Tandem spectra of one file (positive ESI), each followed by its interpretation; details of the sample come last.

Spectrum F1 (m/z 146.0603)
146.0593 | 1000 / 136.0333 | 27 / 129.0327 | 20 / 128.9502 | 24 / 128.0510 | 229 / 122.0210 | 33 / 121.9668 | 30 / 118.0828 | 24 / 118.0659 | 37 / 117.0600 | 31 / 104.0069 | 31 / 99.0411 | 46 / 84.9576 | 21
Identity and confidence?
Ion formula C9H8NO+; adduct and structure open. May be an in-source fragment. tR 129 s.

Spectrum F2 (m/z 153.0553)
153.0574 | 103 / 148.0244 | 42 / 147.0925 | 101 / 108.0132 | 88 / 107.0485 | 1000 C7H7O+ (loss of CH2O2) / 97.0594 | 64
Which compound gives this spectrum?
C8H9O3+; most likely C8H8O3 as [M+H]+. No structure assigned. tR 87 s.
Possible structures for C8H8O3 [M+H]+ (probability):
  0.26 Phenoxyacetic acid, O=C(O)COc1ccccc1
  0.06 4-hydroxyphenylacetic acid, O=C(O)Cc1ccc(O)cc1
  0.05 3-Hydroxyphenylacetic acid, O=C(O)Cc1cccc(O)c1
  0.63 something else

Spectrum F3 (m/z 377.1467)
377.1450 | 1000 precursor / 359.2125 | 46 / 359.1372 | 48 C17H19N4O5+ (loss of H2O) / 352.0964 | 46 / 294.1068 | 50 C13H16N3O5+ (loss of C4H5NO) / 285.0001 | 65 / 284.1433 | 48 / 283.9116 | 46 / 266.0888 | 46 / 248.0108 | 53 / 243.0898 | 435 / 236.0217 | 53 / 216.0775 | 53 C11H10N3O2+ (loss of C6H11NO4) / 213.0998 | 78 / 200.0811 | 121 C11H10N3O+ (loss of C6H11NO5) / 199.1556 | 56 / 172.0871 | 201 C10H10N3+ / 170.0744 | 73 / 149.0582 | 78 / 128.9776 | 45 / 97.9897 | 45 / 97.1009 | 55 C7H13+
What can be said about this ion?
[M+H]+ of C17H20N4O6, probably Riboflavin, Cc1cc2nc3c(=O)[nH]c(=O)nc-3n(CC(O)C(O)C(O)CO)c2cc1C. tR 139 s.
Possible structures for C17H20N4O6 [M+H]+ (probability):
  0.80 Riboflavin, Cc1cc2nc3c(=O)[nH]c(=O)nc-3n(CC(O)C(O)C(O)CO)c2cc1C
  0.09 Cc1cc2nc3[nH]c(=O)n(CC(O)C(O)C(O)CO)c(=O)c3nc2cc1C
  0.04 Cc1ccc2c(nc3c(=O)[nH]c(=O)nc-3n2CC(O)C(O)C(O)CO)c1C
  0.07 something else

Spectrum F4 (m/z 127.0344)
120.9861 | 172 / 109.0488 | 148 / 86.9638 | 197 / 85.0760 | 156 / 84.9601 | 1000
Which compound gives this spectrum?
No formula scored well. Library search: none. tR 116 s.

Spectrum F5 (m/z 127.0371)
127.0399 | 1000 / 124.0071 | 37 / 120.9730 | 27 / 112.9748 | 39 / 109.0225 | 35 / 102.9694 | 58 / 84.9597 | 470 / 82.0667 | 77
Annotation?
Likely inorganic or metal-containing ion. tR 118 s.

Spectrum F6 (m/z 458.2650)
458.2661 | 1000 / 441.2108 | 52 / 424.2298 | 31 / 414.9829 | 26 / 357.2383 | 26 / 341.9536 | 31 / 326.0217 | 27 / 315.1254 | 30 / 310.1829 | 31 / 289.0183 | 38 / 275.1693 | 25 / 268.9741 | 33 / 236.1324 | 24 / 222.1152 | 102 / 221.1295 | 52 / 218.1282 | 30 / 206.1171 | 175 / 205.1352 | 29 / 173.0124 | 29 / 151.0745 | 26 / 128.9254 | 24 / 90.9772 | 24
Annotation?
Ion formula C25H36N3O5+; adduct and structure open. This scan alone may not settle the call. tR 147 s.

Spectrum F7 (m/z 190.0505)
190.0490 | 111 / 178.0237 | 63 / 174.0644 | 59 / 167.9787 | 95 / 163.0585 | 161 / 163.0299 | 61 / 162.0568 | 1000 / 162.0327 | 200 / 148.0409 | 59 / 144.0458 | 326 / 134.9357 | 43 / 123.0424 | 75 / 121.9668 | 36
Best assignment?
Ion formula C10H8NO3+; adduct and structure open. This scan alone may not settle the call. tR 95 s.

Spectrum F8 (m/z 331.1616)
331.1648 | 144 precursor / 329.0775 | 155 / 317.0818 | 72 / 293.0121 | 56 / 283.0625 | 56 / 279.1183 | 80 / 243.0811 | 72 / 241.1315 | 86 C13H18N2NaO+ (loss of C3H6O3) / 222.0869 | 56 / 210.0809 | 53 / 209.1349 | 61 / 207.1234 | 53 / 201.1211 | 128 C7H18N2NaO3+ (loss of C9H6O) / 197.9867 | 61 / 194.9831 | 61 / 168.9844 | 67 / 161.0012 | 61 / 157.0927 | 86 / 156.1405 | 56 / 149.0591 | 1000 C9H9O2+ (loss of C7H15N2NaO2) / 129.0995 | 64 / 110.0689 | 107
Best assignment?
Best ion formula, uncertain: C16H24N2NaO4+. This scan alone may not settle the call. tR 141 s.

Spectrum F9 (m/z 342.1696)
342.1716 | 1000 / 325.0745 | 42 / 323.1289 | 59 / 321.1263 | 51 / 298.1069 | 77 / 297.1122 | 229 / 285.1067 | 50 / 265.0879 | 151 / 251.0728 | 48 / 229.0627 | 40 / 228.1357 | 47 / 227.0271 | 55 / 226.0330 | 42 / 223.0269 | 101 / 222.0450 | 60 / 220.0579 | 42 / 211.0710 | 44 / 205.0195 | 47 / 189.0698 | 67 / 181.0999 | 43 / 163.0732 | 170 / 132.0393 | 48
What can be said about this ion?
Best ion formula, uncertain: C20H24NO4+. tR 144 s.

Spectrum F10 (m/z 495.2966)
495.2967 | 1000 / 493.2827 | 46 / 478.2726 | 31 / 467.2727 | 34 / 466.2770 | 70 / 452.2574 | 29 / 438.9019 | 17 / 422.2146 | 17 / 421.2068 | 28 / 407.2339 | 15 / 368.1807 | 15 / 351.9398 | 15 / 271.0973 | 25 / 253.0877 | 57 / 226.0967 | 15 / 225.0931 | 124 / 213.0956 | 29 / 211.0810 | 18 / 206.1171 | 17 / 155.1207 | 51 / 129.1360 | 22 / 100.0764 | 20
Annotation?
Best ion formula, uncertain: C28H39N4O4+. This scan alone may not settle the call. tR 140 s.

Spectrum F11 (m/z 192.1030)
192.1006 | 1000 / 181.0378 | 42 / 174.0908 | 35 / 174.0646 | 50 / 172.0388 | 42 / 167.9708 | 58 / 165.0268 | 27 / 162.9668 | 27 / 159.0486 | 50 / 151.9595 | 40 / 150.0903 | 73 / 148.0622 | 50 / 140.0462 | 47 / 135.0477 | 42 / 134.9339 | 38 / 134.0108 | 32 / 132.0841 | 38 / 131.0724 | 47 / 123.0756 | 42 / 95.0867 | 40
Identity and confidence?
Best ion formula, uncertain: C11H14NO2+. tR 124 s.

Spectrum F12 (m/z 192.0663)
192.0655 | 211 precursor / 174.0555 | 385 C10H8NO2+ (loss of H2O) / 147.0646 | 100 / 146.0605 | 1000 C9H8NO+ (loss of CH2O2) / 132.0452 | 28 / 128.0509 | 76
Identity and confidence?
[M+H]+ of C10H9NO3, probably (2-oxo-2,3-dihydro-1H-indol-3-yl)acetic acid, O=C(O)CC1C(O)=Nc2ccccc21. Class: Indoles and derivatives. tR 130 s.
Possible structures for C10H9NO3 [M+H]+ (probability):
  0.78 (2-oxo-2,3-dihydro-1H-indol-3-yl)acetic acid, O=C(O)CC1C(O)=Nc2ccccc21
  0.03 4-hydroxy-1,2-dihydroquinoline-2-carboxylic acid, O=C(O)C1C=C(O)c2ccccc2N1
  0.19 something else

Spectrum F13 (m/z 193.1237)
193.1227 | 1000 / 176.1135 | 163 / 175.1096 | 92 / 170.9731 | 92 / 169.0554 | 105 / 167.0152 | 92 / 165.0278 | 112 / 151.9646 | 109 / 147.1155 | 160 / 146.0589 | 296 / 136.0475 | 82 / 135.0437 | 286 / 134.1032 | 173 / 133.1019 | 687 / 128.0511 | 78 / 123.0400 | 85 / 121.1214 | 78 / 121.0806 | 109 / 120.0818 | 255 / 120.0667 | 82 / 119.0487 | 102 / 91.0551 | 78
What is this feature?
Mass differences fit C2H4O2 to 133.1019. Fragments with one fitting formula: 133.1019 C10H13+, 120.0818 C8H10N+, 91.0551 C7H7+. No formula scored well. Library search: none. tR 139 s.

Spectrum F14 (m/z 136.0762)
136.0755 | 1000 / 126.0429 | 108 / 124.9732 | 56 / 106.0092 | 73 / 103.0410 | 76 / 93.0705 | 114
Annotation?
Ion formula C8H10NO+; adduct and structure open. tR 104 s.

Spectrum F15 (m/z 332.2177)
332.2168 | 119 precursor / 328.9478 | 68 / 315.1211 | 58 / 313.2790 | 143 / 260.0491 | 58 / 258.1717 | 65 C13H24NO4+ (loss of C2H6N2O) / 231.0559 | 65 / 227.0625 | 109 / 222.9620 | 82 / 219.1181 | 102 / 215.0482 | 82 / 195.0099 | 105 / 192.8883 | 58 / 187.1451 | 82 C9H19N2O2+ (loss of C6H11NO3) / 174.1236 | 68 C7H16N3O2+ (loss of C8H14O3) / 173.1223 | 88 / 156.0766 | 105 C6H10N3O2+ (loss of C9H20O3) / 153.0750 | 122 C5H13O5+ (loss of C10H17N3) / 149.0595 | 1000 C9H9O2+ (loss of C6H21N3O3) / 149.0250 | 65 / 86.0937 | 150 / 81.0692 | 75 C6H9+
Which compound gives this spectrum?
Tentatively Marimastat, CNC(=O)C(NC(=O)C(CC(C)C)C(O)C(=O)NO)C(C)(C)C or a related isomer (C15H29N3O5, [M+H]+). tR 123 s.
Possible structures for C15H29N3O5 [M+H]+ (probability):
  0.33 Marimastat, CNC(=O)C(NC(=O)C(CC(C)C)C(O)C(=O)NO)C(C)(C)C
  0.67 something else

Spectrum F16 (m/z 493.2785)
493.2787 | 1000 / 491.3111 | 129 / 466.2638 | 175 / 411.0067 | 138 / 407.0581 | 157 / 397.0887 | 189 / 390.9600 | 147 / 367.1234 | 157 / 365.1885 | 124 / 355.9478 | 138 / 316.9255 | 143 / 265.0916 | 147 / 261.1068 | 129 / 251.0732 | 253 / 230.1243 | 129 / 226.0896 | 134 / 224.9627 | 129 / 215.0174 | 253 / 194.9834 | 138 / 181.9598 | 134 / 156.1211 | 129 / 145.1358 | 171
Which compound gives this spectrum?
Best ion formula, uncertain: C28H37N4O4+. This scan alone may not settle the call. Much of the strong signal is not assigned to this ion. tR 148 s.

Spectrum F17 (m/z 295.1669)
295.1650 | 456 precursor / 287.6912 | 78 / 279.2359 | 63 / 272.0852 | 53 / 265.1165 | 95 C13H17N2O4+ (loss of C2H6) / 256.0291 | 66 / 254.0229 | 117 / 242.8353 | 80 / 233.2330 | 87 / 221.0909 | 78 C11H13N2O3+ (loss of C4H10O) / 219.0265 | 73 / 204.0182 | 56 / 175.1142 | 56 / 163.0401 | 97 C9H7O3+ (loss of C6H16N2O) / 159.0014 | 61 / 158.0441 | 66 C6H8NO4+ (loss of C9H15N) / 155.0030 | 56 / 137.0792 | 58 / 136.0759 | 1000 C8H10NO+ (loss of C7H13NO3) / 132.0185 | 68 / 131.1182 | 121 C6H15N2O+ (loss of C9H8O3) / 119.0508 | 61
What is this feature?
C15H23N2O4+; most likely C15H22N2O4 as [M+H]+. No structure assigned. Class: Carboxylic acids and derivatives. tR 113 s.

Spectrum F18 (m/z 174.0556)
167.9444 | 58 / 160.0457 | 61 / 157.9965 | 56 / 151.0189 | 46 / 150.0138 | 177 / 149.0151 | 68 / 147.0584 | 58 / 146.1156 | 81 / 146.0599 | 1000 C9H8NO+ (loss of CO) / 132.0418 | 48 / 128.0511 | 160 / 110.9573 | 61 / 107.0492 | 66 C7H7O+ (loss of C3HNO) / 90.9018 | 56 / 86.0939 | 53
Which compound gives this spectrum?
Ion formula C10H8NO2+; adduct and structure open. This scan alone may not settle the call. tR 130 s.
Possible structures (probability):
  0.08 N-Phenylmaleimide, O=C1C=CC(=O)N1c1ccccc1 as [M+H]+
  0.05 (2-oxo-2,3-dihydro-1H-indol-3-yl)acetic acid, O=C(O)CC1C(O)=Nc2ccccc21 as [M+H-H2O]+
  0.87 something else

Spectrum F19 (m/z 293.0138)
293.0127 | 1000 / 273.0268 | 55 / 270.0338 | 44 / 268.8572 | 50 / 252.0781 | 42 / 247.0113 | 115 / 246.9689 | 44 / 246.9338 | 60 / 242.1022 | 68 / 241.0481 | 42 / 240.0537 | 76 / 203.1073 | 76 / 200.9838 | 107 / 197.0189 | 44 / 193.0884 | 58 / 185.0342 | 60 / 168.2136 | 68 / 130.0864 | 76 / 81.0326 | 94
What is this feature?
Best ion formula, uncertain: C9H10N4NaO2S2+. This scan alone may not settle the call. tR 134 s.

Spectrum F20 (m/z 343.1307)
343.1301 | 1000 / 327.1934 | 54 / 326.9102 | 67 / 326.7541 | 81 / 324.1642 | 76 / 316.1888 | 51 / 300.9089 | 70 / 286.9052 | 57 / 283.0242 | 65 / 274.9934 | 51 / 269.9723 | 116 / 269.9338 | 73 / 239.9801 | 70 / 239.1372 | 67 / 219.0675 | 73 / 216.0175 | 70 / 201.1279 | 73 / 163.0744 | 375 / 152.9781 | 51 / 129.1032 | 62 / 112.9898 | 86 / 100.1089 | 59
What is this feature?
Best ion formula, uncertain: C18H19N2O5+. This scan alone may not settle the call. tR 137 s.

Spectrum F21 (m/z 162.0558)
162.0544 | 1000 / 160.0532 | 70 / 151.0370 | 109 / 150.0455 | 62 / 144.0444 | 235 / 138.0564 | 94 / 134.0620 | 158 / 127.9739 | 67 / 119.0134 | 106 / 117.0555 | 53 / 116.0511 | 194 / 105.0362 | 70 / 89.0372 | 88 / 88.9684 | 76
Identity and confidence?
Ion formula C9H8NO2+; adduct and structure open. This scan alone may not settle the call. tR 92 s.

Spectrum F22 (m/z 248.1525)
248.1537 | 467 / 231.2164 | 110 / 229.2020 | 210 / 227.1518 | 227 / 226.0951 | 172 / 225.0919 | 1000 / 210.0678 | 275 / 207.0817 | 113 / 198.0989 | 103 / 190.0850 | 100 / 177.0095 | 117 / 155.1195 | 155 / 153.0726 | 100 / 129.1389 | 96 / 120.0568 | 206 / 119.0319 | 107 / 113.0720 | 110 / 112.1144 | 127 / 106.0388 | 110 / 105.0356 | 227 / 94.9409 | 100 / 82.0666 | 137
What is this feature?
Fragments with one fitting formula: 129.1389 C7H17N2+, 113.0720 C5H9N2O+. No formula scored well. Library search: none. tR 140 s.

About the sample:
Organism: Homo sapiens
Instrument: impact
Sample metadata: method: C18 reverse phase, ESI positive, Maxis Impact HD; time: day 24; material: feces; clinical group: healthy; extract: ethanol-water (9:1)
Project: Malawi Legume Study
